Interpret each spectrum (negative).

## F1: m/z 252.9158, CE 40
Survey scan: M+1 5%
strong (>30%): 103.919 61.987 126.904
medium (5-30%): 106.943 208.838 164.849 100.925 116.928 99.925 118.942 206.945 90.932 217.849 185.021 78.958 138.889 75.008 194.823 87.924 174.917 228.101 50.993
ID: Likely inorganic or metal-containing ion. Retention time: 1.5 min.

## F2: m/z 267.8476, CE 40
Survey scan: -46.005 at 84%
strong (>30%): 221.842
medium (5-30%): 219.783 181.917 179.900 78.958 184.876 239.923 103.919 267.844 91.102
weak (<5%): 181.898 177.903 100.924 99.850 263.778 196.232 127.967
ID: Likely inorganic or metal-containing ion. Retention time: 1.5 min.

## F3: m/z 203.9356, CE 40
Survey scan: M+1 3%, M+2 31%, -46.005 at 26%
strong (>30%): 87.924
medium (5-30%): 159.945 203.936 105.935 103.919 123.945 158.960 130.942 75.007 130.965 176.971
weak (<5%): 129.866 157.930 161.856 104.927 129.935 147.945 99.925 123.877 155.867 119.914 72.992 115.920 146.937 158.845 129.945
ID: Likely inorganic or metal-containing ion. Retention time: 1.5 min.

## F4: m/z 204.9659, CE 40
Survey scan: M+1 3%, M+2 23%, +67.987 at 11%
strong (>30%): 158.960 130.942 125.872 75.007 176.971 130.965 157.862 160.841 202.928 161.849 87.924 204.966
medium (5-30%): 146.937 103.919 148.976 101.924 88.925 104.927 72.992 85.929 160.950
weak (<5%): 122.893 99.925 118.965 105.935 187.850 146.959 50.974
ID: Likely inorganic or metal-containing ion. Retention time: 1.5 min.

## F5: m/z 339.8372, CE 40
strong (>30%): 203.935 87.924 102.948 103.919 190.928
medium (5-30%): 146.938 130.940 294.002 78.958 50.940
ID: Likely inorganic or metal-containing ion. The spectrum may be mixed. Retention time: 1.5 min.

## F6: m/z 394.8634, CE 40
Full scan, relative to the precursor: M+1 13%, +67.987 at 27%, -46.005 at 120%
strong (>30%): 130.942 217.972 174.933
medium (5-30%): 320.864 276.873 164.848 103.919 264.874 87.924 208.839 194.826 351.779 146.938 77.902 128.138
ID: Likely inorganic or metal-containing ion. Retention time: 1.5 min.

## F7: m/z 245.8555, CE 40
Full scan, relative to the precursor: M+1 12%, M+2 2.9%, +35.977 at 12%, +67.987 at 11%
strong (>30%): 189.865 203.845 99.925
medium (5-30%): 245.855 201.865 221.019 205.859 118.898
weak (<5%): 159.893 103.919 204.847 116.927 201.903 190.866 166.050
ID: Likely inorganic or metal-containing ion. Retention time: 1.5 min.

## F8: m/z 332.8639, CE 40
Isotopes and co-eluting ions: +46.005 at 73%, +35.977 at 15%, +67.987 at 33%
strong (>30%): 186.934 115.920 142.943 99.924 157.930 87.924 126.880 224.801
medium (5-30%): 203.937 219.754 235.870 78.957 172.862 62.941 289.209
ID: Likely inorganic or metal-containing ion. Retention time: 1.5 min.

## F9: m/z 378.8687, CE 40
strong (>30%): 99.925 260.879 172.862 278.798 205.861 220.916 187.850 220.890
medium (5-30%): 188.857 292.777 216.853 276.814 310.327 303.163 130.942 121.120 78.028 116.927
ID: Likely inorganic or metal-containing ion. The spectrum may be mixed. Retention time: 1.5 min.

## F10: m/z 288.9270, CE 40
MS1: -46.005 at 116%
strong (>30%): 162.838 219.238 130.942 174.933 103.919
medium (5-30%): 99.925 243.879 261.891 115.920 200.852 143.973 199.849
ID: Likely inorganic or metal-containing ion. Retention time: 1.5 min.

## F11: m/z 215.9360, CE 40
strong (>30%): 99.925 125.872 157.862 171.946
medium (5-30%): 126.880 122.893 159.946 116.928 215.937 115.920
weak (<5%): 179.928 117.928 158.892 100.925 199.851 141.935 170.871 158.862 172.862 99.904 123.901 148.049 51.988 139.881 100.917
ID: Likely inorganic or metal-containing ion. The spectrum may be mixed. Retention time: 1.5 min.

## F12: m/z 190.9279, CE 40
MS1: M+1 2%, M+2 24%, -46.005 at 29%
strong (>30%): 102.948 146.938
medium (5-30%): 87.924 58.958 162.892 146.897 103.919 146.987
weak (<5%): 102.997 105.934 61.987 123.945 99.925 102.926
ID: Likely inorganic or metal-containing ion. Retention time: 1.5 min.

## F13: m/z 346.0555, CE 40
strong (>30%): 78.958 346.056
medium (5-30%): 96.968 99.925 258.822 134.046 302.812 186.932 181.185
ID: Tentatively adenosine 5'-monophosphate, Nc1ncnc2c1ncn2C1OC(COP(=O)(O)O)C(O)C1O (C10H14N5O7P, [M-H]-). Likely class: Purine nucleotides. The spectrum may be mixed. Retention time: 1.5 min.
Peaks: 78.958 = O3P-; 96.968 = H2O4P-; 346.056 = C10H13N5O7P- (precursor)
Possible structures for C10H14N5O7P [M-H]- (probability): adenosine 5'-monophosphate, Nc1ncnc2c1ncn2C1OC(COP(=O)(O)O)C(O)C1O 52%; N=C1N=CN=C2C1N=CN2C1OC(CO)C(O)C1OP(=O)(O)O 10%; 9-(5-O-phosphono-ribofuranosyl)-9H-purin-2-amine, Nc1ncc2ncn(C3OC(COP(=O)(O)O)C(O)C3O)c2n1 6%; 3'-AMP, Nc1ncnc2c1ncn2C1OC(CO)C(OP(=O)(O)O)C1O 6%; N=C1N=CN=C2N(C3OC(CO)C(O)C3O)C=NC12P(=O)(O)O 5%; none of these 21%

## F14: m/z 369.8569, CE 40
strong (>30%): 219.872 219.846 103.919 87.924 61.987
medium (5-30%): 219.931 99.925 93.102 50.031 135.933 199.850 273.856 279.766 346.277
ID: Likely inorganic or metal-containing ion. The spectrum may be mixed. Retention time: 1.5 min.

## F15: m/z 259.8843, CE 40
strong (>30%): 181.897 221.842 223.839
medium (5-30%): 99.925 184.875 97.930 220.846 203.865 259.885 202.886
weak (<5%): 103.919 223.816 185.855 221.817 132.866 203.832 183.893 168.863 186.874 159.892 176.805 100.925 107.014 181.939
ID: Likely inorganic or metal-containing ion. The spectrum may be mixed. Retention time: 1.5 min.

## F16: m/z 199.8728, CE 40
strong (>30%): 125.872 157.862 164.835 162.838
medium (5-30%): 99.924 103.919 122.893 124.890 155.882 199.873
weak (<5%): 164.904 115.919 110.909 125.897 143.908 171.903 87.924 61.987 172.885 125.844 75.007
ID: Likely inorganic or metal-containing ion. The spectrum may be mixed. Retention time: 1.5 min.

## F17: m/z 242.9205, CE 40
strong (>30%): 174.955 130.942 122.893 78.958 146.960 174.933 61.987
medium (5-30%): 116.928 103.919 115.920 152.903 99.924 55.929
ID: Likely inorganic or metal-containing ion. The spectrum may be mixed. Retention time: 1.5 min.

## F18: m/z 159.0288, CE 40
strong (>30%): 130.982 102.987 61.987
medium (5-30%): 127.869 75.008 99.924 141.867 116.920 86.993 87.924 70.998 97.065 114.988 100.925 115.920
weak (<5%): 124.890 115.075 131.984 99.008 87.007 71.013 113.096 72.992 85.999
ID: Likely inorganic or metal-containing ion. The spectrum may be mixed. Retention time: 1.5 min.

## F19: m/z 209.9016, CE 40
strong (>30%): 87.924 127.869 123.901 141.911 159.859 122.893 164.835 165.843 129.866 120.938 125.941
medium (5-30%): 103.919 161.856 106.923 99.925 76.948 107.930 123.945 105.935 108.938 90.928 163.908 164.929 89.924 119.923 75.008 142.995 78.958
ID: Likely inorganic or metal-containing ion. The spectrum may be mixed. Retention time: 1.5 min.

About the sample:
Sample origin: Edwardsiella tarda
Mass spectrometer: Agilent 6470A
Material: Bacterial cells
Treatment: exogenous L-arginine
Strain: ATCC 15947
Time: 5 h
Medium: M9 minimal medium
This injection: sample source: Wild-type
Title: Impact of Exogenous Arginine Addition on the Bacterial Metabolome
